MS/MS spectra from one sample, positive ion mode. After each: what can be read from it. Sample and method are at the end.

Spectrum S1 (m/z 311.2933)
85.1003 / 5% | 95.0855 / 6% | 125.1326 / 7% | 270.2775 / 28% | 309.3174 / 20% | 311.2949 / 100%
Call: The ion is C20H39O2+. This scan alone may not settle the call. RT 486 s.

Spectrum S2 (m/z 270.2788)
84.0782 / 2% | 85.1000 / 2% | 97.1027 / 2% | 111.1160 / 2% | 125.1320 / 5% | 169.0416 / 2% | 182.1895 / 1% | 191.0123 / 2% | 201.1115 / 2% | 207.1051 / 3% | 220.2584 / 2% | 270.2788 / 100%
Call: Ion formula probably C17H36NO+. RT 487 s.

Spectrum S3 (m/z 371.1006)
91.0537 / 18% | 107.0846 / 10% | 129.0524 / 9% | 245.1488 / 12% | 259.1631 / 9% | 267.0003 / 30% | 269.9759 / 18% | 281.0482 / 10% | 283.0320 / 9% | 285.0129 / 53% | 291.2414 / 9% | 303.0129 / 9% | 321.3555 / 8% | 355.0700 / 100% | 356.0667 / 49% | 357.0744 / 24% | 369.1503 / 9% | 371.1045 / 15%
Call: Small ions: 107.0846 C8H11+, 91.0537 C7H7+. RT 488 s.

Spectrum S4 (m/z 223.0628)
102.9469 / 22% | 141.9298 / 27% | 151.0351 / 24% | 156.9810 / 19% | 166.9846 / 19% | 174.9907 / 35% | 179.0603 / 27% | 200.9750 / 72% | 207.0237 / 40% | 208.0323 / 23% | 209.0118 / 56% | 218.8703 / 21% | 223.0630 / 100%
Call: Reads as siloxane background ion. This scan alone may not settle the call. RT 489 s.

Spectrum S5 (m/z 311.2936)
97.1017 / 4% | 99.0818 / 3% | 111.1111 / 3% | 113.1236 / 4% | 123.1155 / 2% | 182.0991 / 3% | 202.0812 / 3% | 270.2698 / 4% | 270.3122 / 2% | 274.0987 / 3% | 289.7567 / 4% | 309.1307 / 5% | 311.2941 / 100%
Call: Ion formula probably C20H39O2+. This scan alone may not settle the call. RT 490 s.

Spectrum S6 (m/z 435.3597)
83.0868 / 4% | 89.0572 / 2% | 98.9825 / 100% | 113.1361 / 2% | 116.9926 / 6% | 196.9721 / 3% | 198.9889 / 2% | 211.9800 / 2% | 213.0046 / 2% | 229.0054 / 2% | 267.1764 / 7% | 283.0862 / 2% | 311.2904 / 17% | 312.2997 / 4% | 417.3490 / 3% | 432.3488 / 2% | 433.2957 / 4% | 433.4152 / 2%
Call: The ion is C24H52O4P+. This scan alone may not settle the call. Some main peaks are unassigned, so the spectrum may be mixed. RT 490 s.

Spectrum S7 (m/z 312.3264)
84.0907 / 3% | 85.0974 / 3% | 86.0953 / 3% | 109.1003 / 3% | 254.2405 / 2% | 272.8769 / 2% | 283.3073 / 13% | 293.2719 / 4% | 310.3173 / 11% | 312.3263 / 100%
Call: Ion formula probably C20H42NO+. This scan alone may not settle the call. RT 495 s.

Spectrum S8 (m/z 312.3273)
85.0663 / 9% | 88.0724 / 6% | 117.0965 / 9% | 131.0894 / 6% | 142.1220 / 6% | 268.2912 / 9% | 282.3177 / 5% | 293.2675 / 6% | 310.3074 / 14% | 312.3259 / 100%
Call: Ion formula probably C20H42NO+. This scan alone may not settle the call. RT 496 s.

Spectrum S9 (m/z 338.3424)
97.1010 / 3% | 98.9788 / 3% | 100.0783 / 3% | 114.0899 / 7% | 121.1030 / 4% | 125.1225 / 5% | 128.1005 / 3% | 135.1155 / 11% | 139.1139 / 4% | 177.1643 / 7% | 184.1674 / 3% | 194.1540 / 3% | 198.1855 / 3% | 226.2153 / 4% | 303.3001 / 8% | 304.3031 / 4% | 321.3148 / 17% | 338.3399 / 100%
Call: Ion C22H44NO+, likely [M+H]+ of C22H43NO; structure open. RT 500 s.

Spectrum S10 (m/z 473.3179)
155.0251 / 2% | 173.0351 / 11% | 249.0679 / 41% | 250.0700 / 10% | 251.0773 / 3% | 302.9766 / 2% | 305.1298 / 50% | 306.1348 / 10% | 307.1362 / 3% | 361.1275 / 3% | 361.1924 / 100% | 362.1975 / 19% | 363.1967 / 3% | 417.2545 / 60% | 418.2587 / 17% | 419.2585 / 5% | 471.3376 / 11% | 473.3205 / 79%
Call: Formula candidates: C29H46O3P+ (score 0.10, explains 70%). Neutral losses: C4H8 to 417.2545. RT 501 s.

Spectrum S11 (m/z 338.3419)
83.0840 / 5% | 95.0842 / 3% C7H11+ | 97.1007 / 8% C7H13+ | 100.0741 / 3% | 109.1007 / 3% C8H13+ | 111.1151 / 3% | 114.0911 / 4% C6H12NO+ | 121.1012 / 3% C9H13+ | 135.1176 / 2% | 139.1113 / 2% C9H15O+ | 142.1225 / 2% C8H16NO+ | 149.1323 / 2% C11H17+ | 156.1398 / 2% | 184.1703 / 2% | 303.3050 / 7% | 321.3146 / 16% C22H41O+ (NH3 lost) | 322.3173 / 2% | 338.3415 / 100% C22H44NO+ precursor
Call: Tentatively the lipid FA 22:1 amide (C22H43NO, [M+H]+). RT 502 s.

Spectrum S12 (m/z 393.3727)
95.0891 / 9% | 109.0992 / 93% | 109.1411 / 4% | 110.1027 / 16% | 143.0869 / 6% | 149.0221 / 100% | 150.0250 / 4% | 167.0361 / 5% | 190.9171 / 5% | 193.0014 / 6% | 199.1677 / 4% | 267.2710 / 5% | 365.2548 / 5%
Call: Ion formula probably C26H49O2+. This scan alone may not settle the call. Some main peaks are unassigned, so the spectrum may be mixed. RT 502 s.

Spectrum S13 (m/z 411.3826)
81.0708 / 6% | 94.0756 / 4% | 99.1135 / 4% | 107.0807 / 5% | 109.1001 / 100% C8H13+ | 110.1011 / 12% | 121.0620 / 4% | 127.1125 / 15% | 129.0897 / 11% C7H13O2+ | 130.0941 / 4% | 139.0743 / 5% C8H11O2+ | 150.1279 / 5% | 240.1805 / 4% | 267.2578 / 4% | 291.3065 / 4% | 350.2250 / 4% | 409.0804 / 8% | 409.2018 / 3%
Call: The ion is C26H51O3+. This scan alone may not settle the call. RT 503 s.
Chance of each structure for C26H50O3 [M+H]+: octyl (Z,12R)-12-hydroxyoctadec-9-enoate, CCCCCCCCOC(=O)CCCCCCCC=CCC(O)CCCCCC (0.06) | 4-(oxolan-2-yl)butan-2-yl octadecanoate, CCCCCCCCCCCCCCCCCC(=O)OC(C)CCC1CCCO1 (0.06) | none of these (0.88)

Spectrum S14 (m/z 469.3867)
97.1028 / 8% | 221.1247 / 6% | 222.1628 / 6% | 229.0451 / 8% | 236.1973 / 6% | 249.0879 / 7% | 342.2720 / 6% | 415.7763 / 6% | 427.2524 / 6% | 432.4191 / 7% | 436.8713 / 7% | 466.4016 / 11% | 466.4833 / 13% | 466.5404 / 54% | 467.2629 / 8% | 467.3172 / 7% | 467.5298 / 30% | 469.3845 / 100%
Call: The ion is C26H54NaO5+. Another ion of the same compound would help confirm this. Some main peaks are unassigned, so the spectrum may be mixed. RT 511 s.

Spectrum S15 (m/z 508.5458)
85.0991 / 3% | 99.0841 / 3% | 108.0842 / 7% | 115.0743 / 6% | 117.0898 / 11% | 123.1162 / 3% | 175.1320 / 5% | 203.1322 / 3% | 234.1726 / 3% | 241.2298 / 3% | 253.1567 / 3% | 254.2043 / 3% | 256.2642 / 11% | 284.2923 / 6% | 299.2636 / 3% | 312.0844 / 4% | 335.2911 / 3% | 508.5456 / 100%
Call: Ion formula probably C34H70NO+. This scan alone may not settle the call. RT 514 s.

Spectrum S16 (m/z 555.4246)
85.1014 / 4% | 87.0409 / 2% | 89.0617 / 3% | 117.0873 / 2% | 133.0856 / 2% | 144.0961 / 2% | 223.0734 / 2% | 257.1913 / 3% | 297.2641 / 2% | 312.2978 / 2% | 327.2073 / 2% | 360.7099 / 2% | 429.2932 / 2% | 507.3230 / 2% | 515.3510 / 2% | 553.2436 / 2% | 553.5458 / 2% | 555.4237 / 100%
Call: Ion formula probably C30H60NaO7+. This scan alone may not settle the call. RT 519 s.

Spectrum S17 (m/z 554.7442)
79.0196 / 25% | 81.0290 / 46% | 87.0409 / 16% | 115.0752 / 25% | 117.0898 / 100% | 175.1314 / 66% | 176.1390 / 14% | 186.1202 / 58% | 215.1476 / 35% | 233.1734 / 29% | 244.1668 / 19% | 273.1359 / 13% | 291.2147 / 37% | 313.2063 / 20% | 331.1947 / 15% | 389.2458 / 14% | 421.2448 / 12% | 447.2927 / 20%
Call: Small ions: 115.0752 C6H11O2+. RT 531 s.

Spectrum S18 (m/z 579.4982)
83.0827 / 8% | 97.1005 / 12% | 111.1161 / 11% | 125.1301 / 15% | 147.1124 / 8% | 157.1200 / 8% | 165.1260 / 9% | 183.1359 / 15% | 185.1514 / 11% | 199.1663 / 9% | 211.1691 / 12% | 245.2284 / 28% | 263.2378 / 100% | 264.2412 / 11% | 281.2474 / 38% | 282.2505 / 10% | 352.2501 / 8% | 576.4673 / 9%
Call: Ion formula probably C36H67O5+. This scan alone may not settle the call. RT 532 s.

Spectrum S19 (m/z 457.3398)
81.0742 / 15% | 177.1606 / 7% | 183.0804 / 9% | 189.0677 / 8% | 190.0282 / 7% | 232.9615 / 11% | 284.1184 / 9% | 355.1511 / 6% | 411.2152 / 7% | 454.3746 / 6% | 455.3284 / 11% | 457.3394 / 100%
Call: Ion formula probably C28H45N2O3+. This scan alone may not settle the call. RT 532 s.

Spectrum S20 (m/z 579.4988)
97.1003 / 16% C7H13+ | 111.1174 / 24% | 125.1294 / 20% | 133.0992 / 8% | 139.1467 / 19% C10H19+ | 149.1328 / 10% | 165.1252 / 8% | 179.1415 / 10% C12H19O+ | 185.1522 / 12% C11H21O2+ | 193.1581 / 12% C13H21O+ | 199.1746 / 7% | 207.1765 / 8% | 225.1865 / 11% | 245.2263 / 25% C18H29+ | 263.2363 / 100% C18H31O+ | 264.2362 / 13% | 281.2458 / 60% C18H33O2+ | 282.2527 / 15%
Call: Ion C36H67O5+, likely [M+H]+ of C36H66O5; structure open. Likely class: Fatty Acyls. RT 533 s.
Chance of each structure for C36H66O5 [M+H]+: CCCCCCC(O)CC=CCCCCCCCC(=O)OC(CC=CCCCCCCCC(=O)O)CCCCCC (0.22) | CCCCCC=CCC(CCCCCCCCC(=O)O)OC(CC=CCCCCC)CCCCCCCCC(=O)O (0.05) | 10-[(Z)-10-hydroxyoctadec-12-enoyl]oxyoctadec-12-enoic acid, CCCCCC=CCC(O)CCCCCCCCC(=O)OC(CC=CCCCCC)CCCCCCCCC(=O)O (0.05) | CCCCCCC(CC=CCCCCCCCC(=O)O)OC(CC=CCCCCCCCC(=O)O)CCCCCC (0.04) | none of these (0.64)

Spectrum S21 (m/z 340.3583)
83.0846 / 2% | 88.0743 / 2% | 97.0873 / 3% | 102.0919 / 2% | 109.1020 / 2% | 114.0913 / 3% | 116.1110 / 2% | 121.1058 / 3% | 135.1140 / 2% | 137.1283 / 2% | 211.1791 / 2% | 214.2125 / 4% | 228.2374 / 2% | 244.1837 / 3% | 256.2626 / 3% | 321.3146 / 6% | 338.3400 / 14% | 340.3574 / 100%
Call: The ion is C22H46NO+. This scan alone may not settle the call. RT 534 s.

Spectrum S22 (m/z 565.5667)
101.0992 / 9% | 117.0906 / 24% C6H13O2+ | 135.0982 / 11% | 175.1353 / 7% | 186.1215 / 11% | 273.1899 / 11% | 281.2921 / 10% C18H37N2+ | 282.2791 / 100% C18H36NO+ | 283.2769 / 22% | 299.3035 / 18% C18H39N2O+ | 309.3245 / 32% C20H41N2+ | 310.3102 / 96% C20H40NO+ | 311.3139 / 31% | 327.3305 / 9% | 562.3198 / 10% | 562.5392 / 8% | 563.3712 / 12% | 565.5642 / 83% C36H73N2O2+ precursor
Call: Likely N-[2-(hexadecanoylamino)ethyl]octadecanamide, CCCCCCCCCCCCCCCCCC(=O)NCCNC(=O)CCCCCCCCCCCCCCC or a close isomer (C36H72N2O2, [M+H]+). Likely class: Fatty Acyls. RT 535 s.
Chance of each structure for C36H72N2O2 [M+H]+: N-[2-(hexadecanoylamino)ethyl]octadecanamide, CCCCCCCCCCCCCCCCCC(=O)NCCNC(=O)CCCCCCCCCCCCCCC (0.74) | none of these (0.26)

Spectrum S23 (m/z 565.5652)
87.0419 / 5% | 117.0906 / 20% C6H13O2+ | 175.1318 / 12% | 181.0445 / 4% | 233.1770 / 15% | 244.1671 / 5% | 281.2977 / 22% | 282.2789 / 72% C18H36NO+ | 283.2817 / 14% | 299.3024 / 16% C18H39N2O+ | 300.3013 / 6% | 309.3242 / 10% C20H41N2+ | 310.3098 / 63% C20H40NO+ | 311.3145 / 13% | 327.3378 / 17% | 328.3350 / 5% | 563.3764 / 8% | 565.5666 / 100% C36H73N2O2+ precursor
Call: Ion formula probably C36H73N2O2+. RT 536 s.
Chance of each structure for C36H72N2O2 [M+H]+: N-[2-(hexadecanoylamino)ethyl]octadecanamide, CCCCCCCCCCCCCCCCCC(=O)NCCNC(=O)CCCCCCCCCCCCCCC (0.32) | N-[4-(hexadecanoylamino)butyl]hexadecanamide, CCCCCCCCCCCCCCCC(=O)NCCCCNC(=O)CCCCCCCCCCCCCCC (0.06) | none of these (0.62)

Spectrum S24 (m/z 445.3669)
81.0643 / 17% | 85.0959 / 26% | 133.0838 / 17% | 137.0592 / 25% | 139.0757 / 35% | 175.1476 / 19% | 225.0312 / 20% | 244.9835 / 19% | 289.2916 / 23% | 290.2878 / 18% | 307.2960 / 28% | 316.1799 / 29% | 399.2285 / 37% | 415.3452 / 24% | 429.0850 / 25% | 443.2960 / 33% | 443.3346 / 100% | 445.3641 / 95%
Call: Ion formula probably C29H49O3+. This scan alone may not settle the call. RT 539 s.

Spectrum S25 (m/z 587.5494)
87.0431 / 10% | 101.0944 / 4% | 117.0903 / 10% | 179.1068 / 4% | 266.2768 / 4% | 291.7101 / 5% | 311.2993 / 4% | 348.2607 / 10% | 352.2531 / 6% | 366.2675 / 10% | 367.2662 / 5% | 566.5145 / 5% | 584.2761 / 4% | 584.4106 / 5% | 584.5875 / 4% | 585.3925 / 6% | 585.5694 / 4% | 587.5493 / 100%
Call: Ion formula probably C36H72N2NaO2+. Another ion of the same compound would help confirm this. RT 540 s.

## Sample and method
Organism or sample type: Homo sapiens
Mass spectrometer: maXis impact HD
Sample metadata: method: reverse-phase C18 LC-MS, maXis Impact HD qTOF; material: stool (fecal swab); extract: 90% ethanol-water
Study: American Gut Phase 1 - Metabolomics
